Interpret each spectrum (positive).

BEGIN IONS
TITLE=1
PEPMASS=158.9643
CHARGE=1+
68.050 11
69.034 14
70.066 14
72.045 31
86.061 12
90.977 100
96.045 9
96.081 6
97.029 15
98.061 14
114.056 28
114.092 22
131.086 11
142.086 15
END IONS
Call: Formula: undetermined. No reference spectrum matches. Observed at 23.2 min.

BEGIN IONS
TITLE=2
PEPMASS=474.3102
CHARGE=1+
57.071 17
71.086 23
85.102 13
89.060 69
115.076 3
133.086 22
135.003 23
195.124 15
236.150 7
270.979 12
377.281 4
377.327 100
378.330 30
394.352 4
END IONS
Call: Tentatively CCCCCCCCCCCCCOCCOCCOCCOCCOS(=O)(=O)O or a related isomer (C21H44O8S, [M+NH4]+). Likely class: Organic sulfuric acids and derivatives. (p = 0.52). Observed at 23.2 min.
Candidates for C21H44O8S [M+NH4]+, with the chance of each: 0.52 CCCCCCCCCCCCCOCCOCCOCCOCCOS(=O)(=O)O; 0.48 other

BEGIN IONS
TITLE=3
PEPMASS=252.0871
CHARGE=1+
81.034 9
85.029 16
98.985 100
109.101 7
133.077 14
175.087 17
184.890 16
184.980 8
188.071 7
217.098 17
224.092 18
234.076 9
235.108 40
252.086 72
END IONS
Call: Losses from the precursor: CO to 224.092. Small ions: 133.077 C8H9N2+, 109.101 C8H13+, 85.029 C4H5O2+, 81.034 C5H5O+. Formula: undetermined. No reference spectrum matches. Observed at 23.3 min.

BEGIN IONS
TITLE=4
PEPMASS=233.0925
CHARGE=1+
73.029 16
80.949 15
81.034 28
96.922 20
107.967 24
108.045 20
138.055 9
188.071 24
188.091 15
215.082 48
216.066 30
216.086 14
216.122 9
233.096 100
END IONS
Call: Losses from the precursor: NH3 to 216.066, H2O to 215.082, CH3NO to 188.071. Small ions: 138.055 C7H8NO2+, 108.045 C6H6NO+, 81.034 C5H5O+, 73.029 C3H5O2+. Tentative formulas, best first: C12H13N2O3+ 0.95. If right, neutral C12H12N2O3, [M+H]+. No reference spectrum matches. Observed at 23.3 min.

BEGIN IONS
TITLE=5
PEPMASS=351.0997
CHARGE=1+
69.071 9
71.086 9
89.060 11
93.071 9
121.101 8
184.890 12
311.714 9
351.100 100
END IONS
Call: Likely formula C19H20O4 ([M+K]+, ion C19H20KO4+). This ion alone may not settle the call. (p = 0.89). Observed at 23.3 min.

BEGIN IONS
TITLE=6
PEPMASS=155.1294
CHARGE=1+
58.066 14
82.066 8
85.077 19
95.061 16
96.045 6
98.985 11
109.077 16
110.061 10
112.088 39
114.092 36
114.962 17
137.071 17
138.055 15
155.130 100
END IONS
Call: Likely formula C7H14N4 ([M+H]+, ion C7H15N4+). Observed at 23.3 min.

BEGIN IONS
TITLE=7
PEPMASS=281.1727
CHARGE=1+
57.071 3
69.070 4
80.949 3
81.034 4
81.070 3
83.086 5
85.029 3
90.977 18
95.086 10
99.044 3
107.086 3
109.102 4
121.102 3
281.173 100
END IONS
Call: Likely formula C14H26O4 ([M+Na]+, ion C14H26NaO4+). This ion alone may not settle the call. (p = 0.93). Observed at 23.3 min.

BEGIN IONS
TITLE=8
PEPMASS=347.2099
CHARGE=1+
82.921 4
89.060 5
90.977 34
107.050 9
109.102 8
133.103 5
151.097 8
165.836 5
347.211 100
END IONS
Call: Ion formula C21H28N2NaO+; adduct and structure open. This ion alone may not settle the call. Observed at 23.3 min.

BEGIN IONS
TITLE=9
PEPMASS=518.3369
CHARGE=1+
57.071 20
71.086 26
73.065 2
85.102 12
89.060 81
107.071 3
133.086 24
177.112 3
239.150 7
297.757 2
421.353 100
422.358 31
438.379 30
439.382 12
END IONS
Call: Tentatively CCCCCCCCCCCCCOCCOCCOCCOCCOCCOS(=O)(=O)O or a related isomer (C23H48O9S, [M+NH4]+). Likely class: Organic sulfuric acids and derivatives. This scan alone may not settle the call. (p = 0.65). Observed at 23.3 min.
Candidates for C23H48O9S [M+NH4]+, with the chance of each: 0.65 CCCCCCCCCCCCCOCCOCCOCCOCCOCCOS(=O)(=O)O; 0.35 other

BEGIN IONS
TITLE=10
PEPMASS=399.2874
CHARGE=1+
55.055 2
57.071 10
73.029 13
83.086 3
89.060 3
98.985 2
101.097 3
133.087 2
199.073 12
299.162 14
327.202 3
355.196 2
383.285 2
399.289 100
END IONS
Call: Small ions: 133.087 C6H13O3+, 101.097 C6H13O+, 89.060 C4H9O2+, 83.086 C6H11+, 55.055 C4H7+. Often a marker: 133.087 (polyethylene glycol unit), 89.060 (polyethylene glycol unit); isomers are possible. Formula: undetermined. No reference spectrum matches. Observed at 23.3 min.

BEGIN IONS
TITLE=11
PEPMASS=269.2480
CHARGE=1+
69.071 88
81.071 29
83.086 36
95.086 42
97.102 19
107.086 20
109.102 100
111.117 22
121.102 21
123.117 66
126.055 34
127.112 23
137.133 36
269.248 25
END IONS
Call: Fragments: 109.102 C8H13+, 69.071 C5H9+. Likely formula C17H32O2 ([M+H]+, ion C17H33O2+). (p = 0.86). Observed at 23.4 min.
Candidates for C17H32O2 [M+H]+, with the chance of each: 0.16 CC(O)CC1C(C)(O)CCC2C(C)(C)CCCC21C; 0.84 other

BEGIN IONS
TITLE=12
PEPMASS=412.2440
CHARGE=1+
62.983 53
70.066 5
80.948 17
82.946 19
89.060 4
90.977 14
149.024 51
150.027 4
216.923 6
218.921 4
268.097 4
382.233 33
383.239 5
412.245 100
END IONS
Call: Small ions: 149.024 C8H5O3+, 89.060 C4H9O2+. Often a marker: 149.024 (phthalate); isomers are possible. Formula: undetermined. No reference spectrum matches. Observed at 23.4 min.

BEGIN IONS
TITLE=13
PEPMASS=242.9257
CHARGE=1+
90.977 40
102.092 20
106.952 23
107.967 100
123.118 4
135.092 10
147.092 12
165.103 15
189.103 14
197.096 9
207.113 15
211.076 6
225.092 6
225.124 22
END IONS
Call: Formula: undetermined. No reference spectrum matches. Observed at 23.4 min.

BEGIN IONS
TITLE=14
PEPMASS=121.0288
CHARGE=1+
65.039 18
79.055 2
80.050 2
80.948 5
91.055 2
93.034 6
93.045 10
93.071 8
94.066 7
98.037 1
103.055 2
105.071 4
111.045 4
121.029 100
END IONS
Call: Losses from the precursor: CO to 93.034. Assigned ions: 93.034 C6H5O+, 65.039 C5H5+. Tentatively Salicylic acid, O=C(O)c1ccccc1O or a related isomer (C7H6O3, [M+H-H2O]+). Observed at 23.4 min.

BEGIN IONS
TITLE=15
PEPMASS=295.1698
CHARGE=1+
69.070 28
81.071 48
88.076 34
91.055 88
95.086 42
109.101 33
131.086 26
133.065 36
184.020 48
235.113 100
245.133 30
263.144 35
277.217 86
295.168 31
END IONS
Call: Losses from the precursor: CH4O to 263.144. Assigned ions: 235.113 C17H15O+, 91.055 C7H7+. Tentative composition C20H23O2+. (p = 0.78). Observed at 23.4 min.

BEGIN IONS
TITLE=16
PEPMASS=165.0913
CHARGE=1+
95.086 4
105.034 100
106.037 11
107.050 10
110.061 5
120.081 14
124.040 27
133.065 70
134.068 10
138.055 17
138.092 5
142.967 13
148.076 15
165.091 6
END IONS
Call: Losses from the precursor: CH4O to 133.065. Small ions: 120.081 C8H10N+, 107.050 C7H7O+. Tentative formulas, best first: C10H13O2+ 0.34. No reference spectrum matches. Observed at 23.4 min.

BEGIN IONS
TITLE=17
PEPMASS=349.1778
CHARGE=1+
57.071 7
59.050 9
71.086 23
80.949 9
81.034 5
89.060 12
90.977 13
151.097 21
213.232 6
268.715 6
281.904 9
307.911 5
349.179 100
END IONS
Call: Small ions: 89.060 C4H9O2+, 81.034 C5H5O+, 71.086 C5H11+, 59.050 C3H7O+. Often a marker: 89.060 (polyethylene glycol unit); isomers are possible. Formula: undetermined. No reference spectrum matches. Observed at 23.4 min.

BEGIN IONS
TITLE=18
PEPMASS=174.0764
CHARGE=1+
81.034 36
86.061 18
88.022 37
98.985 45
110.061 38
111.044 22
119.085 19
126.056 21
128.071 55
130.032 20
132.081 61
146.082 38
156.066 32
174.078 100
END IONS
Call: Losses from the precursor: H2O to 156.066, CO to 146.082, CH2O2 to 128.071, CH2O2 + H2O to 110.061. Assigned ions: 146.082 C6H12NO3+, 128.071 C6H10NO2+, 110.061 C6H8NO+, 81.034 C5H5O+. Tentative composition C7H12NO4+. (p = 0.82). Observed at 23.4 min.

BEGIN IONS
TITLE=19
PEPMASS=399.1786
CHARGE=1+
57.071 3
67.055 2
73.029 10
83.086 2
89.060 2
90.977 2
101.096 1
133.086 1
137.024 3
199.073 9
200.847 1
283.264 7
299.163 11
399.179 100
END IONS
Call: Likely Tributyl citrate, CCCCOC(=O)CC(O)(CC(=O)OCCCC)C(=O)OCCCC (C18H32O7, [M+K]+). Likely class: Carboxylic acids and derivatives. This ion alone may not settle the call. (p = 0.77). Observed at 23.4 min.

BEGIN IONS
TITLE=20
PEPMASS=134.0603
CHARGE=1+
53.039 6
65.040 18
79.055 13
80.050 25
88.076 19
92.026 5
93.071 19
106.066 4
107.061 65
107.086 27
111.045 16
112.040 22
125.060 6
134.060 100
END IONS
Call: Assigned ions: 80.050 C5H6N+, 65.040 C5H5+. Ion formula C8H8NO+; adduct and structure open. Observed at 23.4 min.

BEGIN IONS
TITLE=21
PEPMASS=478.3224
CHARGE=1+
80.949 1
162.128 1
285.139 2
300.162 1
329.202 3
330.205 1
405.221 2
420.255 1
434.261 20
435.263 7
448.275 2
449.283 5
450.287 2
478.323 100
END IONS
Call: Tentatively CCN=C1C=CC(=C(c2ccc(N(CC)CC)cc2)c2ccc(N(CC)CC)cc2)c2ccccc21 (C33H39N3, [M+H]+). Likely class: Benzene and substituted derivatives. (p = 0.53). Observed at 23.5 min.
Candidates, with the chance of each: 0.53 CCN=C1C=CC(=C(c2ccc(N(CC)CC)cc2)c2ccc(N(CC)CC)cc2)c2ccccc21 as [M+H]+; 0.08 cascade blue, CCNc1cc(C(=C2C=CC(=[N+](CC)CC)C=C2)c2ccc(N(CC)CC)cc2)cc2ccccc12 as [M]+; 0.06 CCN=C1C=C(c2ccc(N(CC)CC)cc2)C(=Cc2ccc(N(CC)CC)cc2)c2ccccc21 as [M+H]+; 0.33 other

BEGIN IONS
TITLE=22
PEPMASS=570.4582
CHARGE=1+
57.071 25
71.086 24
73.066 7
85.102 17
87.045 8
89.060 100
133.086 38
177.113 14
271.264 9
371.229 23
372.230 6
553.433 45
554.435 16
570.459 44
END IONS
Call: Losses from the precursor: NH3 to 553.433. Likely formula C29H60O9 ([M+NH4]+, ion C29H64NO9+). Likely class: Organooxygen compounds. (p = 0.97). Observed at 23.5 min.
Candidates for C29H60O9 [M+NH4]+, with the chance of each: 0.22 CCCCCCCCCCCCCOCCOCCOCCOCCOCCOCCOCCOCCO; 0.15 CCCCCCCCCCCC(C)OCCOCCOCCOCCOCCOCCOCCOCCO; 0.63 other

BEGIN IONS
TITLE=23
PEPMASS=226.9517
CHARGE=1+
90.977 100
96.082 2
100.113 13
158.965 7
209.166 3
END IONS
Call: Reads as inorganic or metal-containing ion. (p = 0.80). Observed at 23.5 min.

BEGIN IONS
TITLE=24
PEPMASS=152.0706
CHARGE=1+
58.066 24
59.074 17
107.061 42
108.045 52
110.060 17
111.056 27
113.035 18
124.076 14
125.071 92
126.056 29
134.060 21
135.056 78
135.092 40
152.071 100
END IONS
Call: Losses from the precursor: H2O to 134.060, CO to 124.076, C2H2O to 110.060. Ion formula C8H10NO2+; adduct and structure open. Observed at 23.5 min.

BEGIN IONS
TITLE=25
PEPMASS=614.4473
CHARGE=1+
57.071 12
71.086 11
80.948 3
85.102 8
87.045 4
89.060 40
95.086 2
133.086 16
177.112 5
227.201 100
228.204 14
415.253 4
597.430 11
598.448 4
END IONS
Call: Tentatively CCCCCCCCCCCC(=O)OCCOCCOCCOCCOCCOCCOCCOCCOCCO or a related isomer (C30H60O11, [M+NH4]+). Likely class: Fatty Acyls. (p = 0.61). Observed at 23.5 min.
Candidates for C30H60O11 [M+NH4]+, with the chance of each: 0.61 CCCCCCCCCCCC(=O)OCCOCCOCCOCCOCCOCCOCCOCCOCCO; 0.39 other

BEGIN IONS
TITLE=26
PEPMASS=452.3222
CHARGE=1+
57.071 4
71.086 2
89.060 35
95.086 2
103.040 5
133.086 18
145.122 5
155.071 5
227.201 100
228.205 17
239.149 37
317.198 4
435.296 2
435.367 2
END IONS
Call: Tentative composition C22H46NO8+. (p = 0.51). Observed at 23.5 min.

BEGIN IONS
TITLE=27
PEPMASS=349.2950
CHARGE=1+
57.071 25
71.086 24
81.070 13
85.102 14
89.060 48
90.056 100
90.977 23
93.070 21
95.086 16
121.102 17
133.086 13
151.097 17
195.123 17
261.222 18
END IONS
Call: Tentative composition C19H41O5+. This scan alone may not settle the call. (p = 0.64). Observed at 23.5 min.
Candidates for C19H40O5 [M+H]+, with the chance of each: 0.38 2-[2-[2-(2-undecoxyethoxy)ethoxy]ethoxy]ethanol, CCCCCCCCCCCOCCOCCOCCOCCO; 0.62 other

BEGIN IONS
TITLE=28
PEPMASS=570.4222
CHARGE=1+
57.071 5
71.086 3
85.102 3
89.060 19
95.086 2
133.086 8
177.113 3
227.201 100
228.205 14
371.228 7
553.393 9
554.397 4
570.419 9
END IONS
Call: [M+NH4]+ of C28H56O10; probably CCCCCCCCCCCC(=O)OCCOCCOCCOCCOCCOCCOCCOCCO or a near isomer. Likely class: Fatty Acyls. (p = 0.76). Observed at 23.5 min.
Candidates for C28H56O10 [M+NH4]+, with the chance of each: 0.76 CCCCCCCCCCCC(=O)OCCOCCOCCOCCOCCOCCOCCOCCO; 0.24 other

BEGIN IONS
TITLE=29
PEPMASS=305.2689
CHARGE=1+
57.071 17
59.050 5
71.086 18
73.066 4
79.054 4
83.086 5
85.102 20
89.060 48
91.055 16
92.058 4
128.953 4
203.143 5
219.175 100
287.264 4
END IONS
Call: Tentative composition C17H37O4+. Likely class: Organooxygen compounds. (p = 0.67). Observed at 23.5 min.
Candidates for C17H36O4 [M+H]+, with the chance of each: 0.11 2-[2-(2-undecoxyethoxy)ethoxy]ethanol, CCCCCCCCCCCOCCOCCOCCO; 0.89 other

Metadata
Source: Cyrtopodium glutiniferum
Acquired on: Q Exactive Plus
Preparation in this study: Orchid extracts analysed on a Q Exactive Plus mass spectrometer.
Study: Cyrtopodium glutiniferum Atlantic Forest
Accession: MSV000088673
